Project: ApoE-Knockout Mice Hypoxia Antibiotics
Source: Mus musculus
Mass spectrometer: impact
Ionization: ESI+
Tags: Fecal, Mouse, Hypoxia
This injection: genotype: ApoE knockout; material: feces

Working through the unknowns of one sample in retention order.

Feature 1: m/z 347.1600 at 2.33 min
138.0549:73[C7H8NO2+] 162.0909:81[C10H12NO+] 168.0784:70 172.0758:76[C11H10NO+] 173.0727:82 174.0907:194 186.0924:68[C12H12NO+] 187.0885:76 188.0684:64 189.1008:72 191.0845:159 198.0797:118[C12H10N2O+•] 210.0918:128[C14H12NO+] 212.0951:105[C13H12N2O+•] 213.0687:62 213.1030:236[C13H13N2O+] 214.1093:73 215.1196:157[C13H15N2O+] 216.1043:106 220.0795:192 225.0676:62 226.0734:529[C13H10N2O2+•] 226.1100:69 227.0795:138 227.1192:188[C14H15N2O+] 229.0970:128[C13H13N2O2+] 231.1134:129[C13H15N2O2+] 239.0820:73 240.0895:227[C14H12N2O2+•] 241.0972:999[C14H13N2O2+] 241.1338:70[C15H17N2O+] 242.1024:100 255.1123:457[C15H15N2O2+ (C3H8O3 lost)] 268.0852:75 269.1283:76[C16H17N2O2+ (C2H6O3 lost)] 283.1062:303
Result: C18H23N2O5+; most likely C18H22N2O5 as [M+H]+. No structure assigned.

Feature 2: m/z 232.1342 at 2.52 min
120.0827:26 130.0716:20 131.0746:23 132.0806:47[C9H10N+] 133.0592:20 134.0949:122 135.1033:117 141.0695:19 143.0746:29 145.0874:25 146.0990:88 147.1023:18 148.1147:39 158.0958:69[C11H12N+ (C3H6O2 lost)] 159.1006:18 160.0784:100 161.0402:20 161.0836:231[C10H11NO+•] 162.0916:110[C10H12NO+ (C4H6O lost)] 163.0944:20 174.0550:21 174.0914:90[C11H12NO+ (C3H6O lost)] 175.0995:211[C11H13NO+•] 176.1074:224[C11H14NO+ (C3H4O lost)] 187.1008:22 189.0790:467[C11H11NO2+•] 190.0828:94 202.0887:40 203.0916:47 204.1027:999[C12H14NO2+ (C2H4 lost)] 205.0716:18 205.1057:161 206.1096:35 217.1075:19 218.1101:18 232.1324:121[C14H18NO2+ (precursor)]
Result: C14H18NO2+; most likely C14H17NO2 as [M+H]+. No structure assigned.
Chance of each structure for C14H17NO2 [M+H]+: 6-ethoxy-2,2,4-trimethylquinolin-8-one, CCOC1=CC(=O)C2=NC(C)(C)C=C(C)C2=C1: 0.17; not listed: 0.83

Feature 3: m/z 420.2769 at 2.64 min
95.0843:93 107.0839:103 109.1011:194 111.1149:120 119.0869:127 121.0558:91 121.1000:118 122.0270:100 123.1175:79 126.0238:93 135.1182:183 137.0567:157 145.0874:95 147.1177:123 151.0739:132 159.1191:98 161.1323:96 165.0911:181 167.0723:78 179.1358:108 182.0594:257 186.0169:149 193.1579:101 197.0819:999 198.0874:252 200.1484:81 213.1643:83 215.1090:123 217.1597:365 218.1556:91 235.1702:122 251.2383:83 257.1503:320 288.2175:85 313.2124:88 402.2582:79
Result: Low-mass fragments fit 161.1323 C12H17+, 147.1177 C11H15+, 135.1182 C10H15+, 123.1175 C9H15+, 109.1011 C8H13+.

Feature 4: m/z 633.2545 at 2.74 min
136.0738:156 141.0177:124 145.0997:90 147.1200:168 149.0966:79[C10H13O+] 162.0924:94[C10H12NO+] 199.0199:109[C3H7N2O8+] 205.0999:137 227.1261:82 227.1872:85[C11H23N4O+] 255.1147:159[C15H15N2O2+] 283.1093:84[C16H15N2O3+] 284.1136:90[C13H18NO6+] 285.1220:103[C13H19NO6+•] 286.1291:100[C13H20NO6+] 299.1391:999[C17H19N2O3+] 300.1363:230 301.1211:115[C19H15N3O+•] 321.1386:81[C23H17N2+] 327.1330:135[C18H19N2O4+] 377.2866:97 383.3281:200 384.3349:181 395.2478:143[C28H31N2+] 401.3433:141 427.1491:102 429.1666:132[C22H25N2O7+] 457.3315:96 459.3431:215 460.3466:137 462.3289:79 504.3164:82 515.2186:84[C30H31N2O6+] 518.2937:127 560.3660:100 633.2555:390[C33H37N4O9+ (precursor)]
Result: Tentative composition C33H37N4O9+. The call may need more than this one scan.

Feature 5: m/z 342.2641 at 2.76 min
83.0794:48 85.0282:999[C4H5O2+] 86.0336:72 91.0540:47[C7H7+] 94.0661:48[C6H8N+] 95.0892:53 97.0660:52[C6H9O+] 97.1012:63[C7H13+] 103.0411:52 107.0860:67[C8H11+] 109.1029:66 119.0857:45[C9H11+] 121.1015:86[C9H13+] 128.0603:44 129.0790:117 144.1038:375 146.0597:46[C9H8NO+] 155.1423:67 157.0510:81 163.1502:192 181.1606:58 184.0824:67 185.0734:61 196.0989:68 199.1685:44[C12H23O2+] 206.0720:51 216.0728:44 222.1887:44 228.0723:78 239.1476:128 258.0071:59 258.1448:48 283.1882:254 284.1941:68 285.1897:61 342.2639:588[C19H36NO4+ (precursor)]
Result: Ion formula C19H36NO4+; adduct and structure open. A better scan would help confirm this.

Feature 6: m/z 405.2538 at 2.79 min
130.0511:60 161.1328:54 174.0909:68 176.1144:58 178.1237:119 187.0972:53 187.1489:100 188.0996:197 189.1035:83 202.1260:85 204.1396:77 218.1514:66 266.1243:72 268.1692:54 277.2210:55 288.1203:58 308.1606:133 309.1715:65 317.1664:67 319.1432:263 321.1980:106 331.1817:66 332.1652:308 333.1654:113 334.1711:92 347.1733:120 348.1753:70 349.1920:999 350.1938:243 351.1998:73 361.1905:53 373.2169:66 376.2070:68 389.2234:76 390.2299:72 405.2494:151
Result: Losses from the precursor: C4H8 to 349.1920. Low-mass fragments fit 161.1328 C12H17+, 130.0511 C5H8NO3+. Ranked ion formulas (unconfirmed): C26H33N2O2+ (59% of fragment height).

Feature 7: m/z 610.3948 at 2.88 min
97.0660:122[C6H9O+] 109.0647:87[C7H9O+] 119.0868:100[C9H11+] 121.1024:98[C9H13+] 141.0168:159 145.1024:127[C11H13+] 165.0920:138[C10H13O2+] 175.1504:101 177.1302:126 185.1347:145 191.1406:91 194.0824:79[C10H12NO3+] 199.1127:110[C14H15O+] 217.1663:84 235.1070:100 243.1808:80 251.1797:84[C19H23+] 253.1971:87[C19H25+] 271.2007:119 285.2449:159[C17H33O3+] 293.2415:96 299.1385:94 337.2619:120[C20H35NO3+•] 363.3141:155[C23H41NO2+•] 365.3073:77[C23H41O3+] 381.3155:452[C27H41O+] 382.3192:112 390.2198:79 397.3173:86 399.3266:826[C27H43O2+] 400.3280:264 417.3352:999[C27H45O3+] 418.3416:318 419.3468:133 462.2652:344[C26H38O7+•] 480.2747:89
Result: Tentative composition C33H56NO9+. Class: Steroids and steroid derivatives.

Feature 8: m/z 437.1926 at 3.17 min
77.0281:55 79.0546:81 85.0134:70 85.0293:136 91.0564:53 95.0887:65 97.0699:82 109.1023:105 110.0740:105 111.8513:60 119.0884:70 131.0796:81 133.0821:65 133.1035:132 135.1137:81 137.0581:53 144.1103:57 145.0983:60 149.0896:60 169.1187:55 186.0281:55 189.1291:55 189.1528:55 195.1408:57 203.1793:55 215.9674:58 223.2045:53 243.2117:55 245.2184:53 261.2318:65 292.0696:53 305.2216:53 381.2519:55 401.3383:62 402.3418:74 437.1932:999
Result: Tentative composition C24H30NaO6+.

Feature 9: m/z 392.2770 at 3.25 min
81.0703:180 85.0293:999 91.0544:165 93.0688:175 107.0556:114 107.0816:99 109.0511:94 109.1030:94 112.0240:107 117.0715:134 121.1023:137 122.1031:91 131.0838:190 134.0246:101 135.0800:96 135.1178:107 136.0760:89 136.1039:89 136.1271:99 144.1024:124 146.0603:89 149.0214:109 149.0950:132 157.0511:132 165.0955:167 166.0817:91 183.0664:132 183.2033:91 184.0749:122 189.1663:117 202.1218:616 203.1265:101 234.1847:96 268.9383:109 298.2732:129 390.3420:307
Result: Tentative composition C23H38NO4+. A better scan would help confirm this.

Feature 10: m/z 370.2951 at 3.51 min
48.0690:42 81.0705:52[C6H9+] 83.0540:42 83.0822:47 85.0018:67 85.0286:999[C4H5O2+] 86.0332:74 93.0567:42 93.0703:41[C7H9+] 95.0843:93 96.0797:42 98.0948:50 103.0422:47 107.0855:52[C8H11+] 109.0927:42 110.1080:41 121.1013:57[C9H13+] 125.0991:82 129.0786:55 135.1149:70 144.1005:248 145.1087:43 161.1227:56 162.1078:45 171.0535:42 178.0569:41 189.0470:51 191.1782:93 211.2063:70[C14H27O+] 234.2366:40 247.9337:46 309.2112:62 311.2180:175 313.2379:40 357.1419:41 370.2928:443[C21H40NO4+ (precursor)]
Result: Ion formula C21H40NO4+; adduct and structure open. A better scan would help confirm this.

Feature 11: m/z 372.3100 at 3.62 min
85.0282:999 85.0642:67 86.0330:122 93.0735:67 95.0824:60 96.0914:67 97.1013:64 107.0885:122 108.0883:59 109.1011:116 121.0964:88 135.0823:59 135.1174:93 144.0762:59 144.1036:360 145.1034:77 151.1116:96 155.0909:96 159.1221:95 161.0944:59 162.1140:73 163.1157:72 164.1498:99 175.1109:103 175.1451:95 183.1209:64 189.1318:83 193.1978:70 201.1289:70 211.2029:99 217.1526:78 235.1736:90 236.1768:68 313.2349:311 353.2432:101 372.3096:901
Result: Ion formula C21H42NO4+; adduct and structure open.

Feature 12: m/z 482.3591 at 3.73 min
86.0954:103 87.0984:52 87.9255:32 95.0790:43 95.0984:31 98.9775:36 103.8673:30 104.0130:27 104.1070:677[C5H14NO+] 105.1111:98 107.0886:56 108.0863:27 125.0006:272[C2H6O4P+] 129.0711:26 142.0831:27 143.0080:41 155.0061:26 165.0952:38 166.0627:34 177.1307:45 181.0276:44[C5H10O5P+] 183.1037:32 184.0739:999[C5H15NO4P+] 185.0796:92 211.1976:27 217.1925:28 223.1582:27 269.2271:61 308.2961:46 310.3104:44[C20H40NO+] 324.2719:27 339.2868:111 340.2958:35 464.2818:29 480.3458:57 482.3577:240[C24H53NO6P+ (precursor)]
Result: Tentative composition C24H53NO6P+. Another ion of the same compound would help confirm this.

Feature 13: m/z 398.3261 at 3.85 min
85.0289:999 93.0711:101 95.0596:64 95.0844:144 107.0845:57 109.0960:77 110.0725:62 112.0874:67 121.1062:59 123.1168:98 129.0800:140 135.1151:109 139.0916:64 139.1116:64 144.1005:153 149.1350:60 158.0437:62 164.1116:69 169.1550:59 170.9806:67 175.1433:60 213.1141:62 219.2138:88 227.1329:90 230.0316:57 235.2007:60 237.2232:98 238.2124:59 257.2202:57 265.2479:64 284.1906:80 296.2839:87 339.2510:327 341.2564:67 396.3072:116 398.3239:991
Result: Low-mass fragments fit 123.1168 C9H15+, 93.0711 C7H9+, 85.0289 C4H5O2+.

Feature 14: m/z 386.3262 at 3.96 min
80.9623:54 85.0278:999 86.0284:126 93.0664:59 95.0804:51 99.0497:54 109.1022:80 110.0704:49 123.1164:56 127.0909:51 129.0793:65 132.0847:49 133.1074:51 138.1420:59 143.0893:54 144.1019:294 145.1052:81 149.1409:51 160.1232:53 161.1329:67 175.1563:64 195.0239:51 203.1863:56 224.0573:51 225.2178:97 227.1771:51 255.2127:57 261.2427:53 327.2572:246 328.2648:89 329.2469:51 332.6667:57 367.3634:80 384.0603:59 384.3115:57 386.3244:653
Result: Ranked ion formulas (unconfirmed): C22H44NO4+ (51% of fragment height). The first would be C22H43NO4 as [M+H]+. Under C22H44NO4+: assigned ions: 261.2427 C15H33O3+, 255.2127 C19H27+, 161.1329 C12H17+, 144.1019 C7H14NO2+, 123.1164 C9H15+, 109.1022 C8H13+, 85.0278 C4H5O2+.

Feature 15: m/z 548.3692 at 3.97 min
86.0963:76[C5H12N+] 104.1070:160[C5H14NO+] 105.1114:35 107.0824:35 116.0720:32 124.9971:146 139.0821:31 146.0314:33 146.9837:33 147.1140:31 176.9855:37 184.0244:31 184.0738:999[C5H15NO4P+] 185.0791:63 186.0769:31 187.1133:40[C13H15O+] 190.1272:36 195.0049:90[C5H8O6P+] 196.1686:37 201.1448:31 215.0699:33 258.1109:55[C8H21NO6P+] 268.1844:35 333.0918:31 340.2974:41 341.3039:138[C21H41O3+] 342.2997:35 443.1654:33 443.2540:72 461.2575:51 462.2681:66 486.2742:99 487.2816:31 488.2666:41 530.3716:55 548.3704:91[C28H55NO7P+ (precursor)]
Result: C28H55NO7P+; most likely C28H54NO7P as [M+H]+. No structure assigned. Class: Glycerophospholipids.
